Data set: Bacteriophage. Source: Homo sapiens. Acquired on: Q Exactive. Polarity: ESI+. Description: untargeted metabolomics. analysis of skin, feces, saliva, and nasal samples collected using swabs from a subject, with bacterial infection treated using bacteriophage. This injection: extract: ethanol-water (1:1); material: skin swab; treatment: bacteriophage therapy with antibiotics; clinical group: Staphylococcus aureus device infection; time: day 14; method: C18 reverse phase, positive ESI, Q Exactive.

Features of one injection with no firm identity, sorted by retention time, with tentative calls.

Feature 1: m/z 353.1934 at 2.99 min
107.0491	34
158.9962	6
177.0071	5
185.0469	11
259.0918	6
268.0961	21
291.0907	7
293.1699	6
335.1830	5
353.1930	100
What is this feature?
Mass differences fit H2O to 335.1830. By mass alone: 107.0491 C7H7O+.

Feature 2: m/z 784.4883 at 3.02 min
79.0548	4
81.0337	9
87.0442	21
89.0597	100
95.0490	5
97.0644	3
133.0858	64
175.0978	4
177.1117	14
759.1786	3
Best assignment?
[M+NH4]+ of C34H70O18, probably HO-PEG17-OH, OCCOCCOCCOCCOCCOCCOCCOCCOCCOCCOCCOCCOCCOCCOCCOCCOCCO.
Ranked candidates for C34H70O18 [M+NH4]+: HO-PEG17-OH, OCCOCCOCCOCCOCCOCCOCCOCCOCCOCCOCCOCCOCCOCCOCCOCCOCCO (0.86); none of these (0.14)
Peaks: 81.0337 = C5H5O+; 87.0442 = C4H7O2+; 89.0597 = C4H9O2+ from *CCOCCO; 95.0490 = C6H7O+; 133.0858 = C6H13O3+ from *CCOCCOCCO; 177.1117 = C8H17O4+ from *CCOCCOCCOCCO

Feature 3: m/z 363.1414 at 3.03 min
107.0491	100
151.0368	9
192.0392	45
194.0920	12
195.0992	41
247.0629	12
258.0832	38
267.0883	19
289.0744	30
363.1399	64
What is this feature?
Ion formula probably C17H24NaO7+. This scan alone may not settle the call.
Peaks: 107.0491 = C7H7O+; 151.0368 = C6H8NaO3+; 192.0392 = C8H9NaO4+•; 195.0992 = C9H16NaO3+; 363.1399 = precursor
